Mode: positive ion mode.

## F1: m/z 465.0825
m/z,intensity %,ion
279.121,3,
311.057,3,
349.069,4,
373.072,9,C22H13O6+ (loss of C2H4O4)
401.068,15,C23H13O7+ (loss of CH2O2 + H2O)
402.073,3,
419.076,100,C23H15O8+ (loss of CH2O2)
420.080,33,
421.084,5,
462.245,2,
Call: Tentative composition C24H17O10+. (p = 0.52). Observed at 215 s.

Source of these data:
Organism or sample type: Ceratotherium simum simum
Instrument: maXis
Study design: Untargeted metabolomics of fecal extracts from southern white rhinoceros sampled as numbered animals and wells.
Sample: material: feces; extract: methanol; method: C18 RP-UHPLC, positive mode, Bruker maXis Impact
Dataset: SD Zoo - TheWilds - Maxis
Accession: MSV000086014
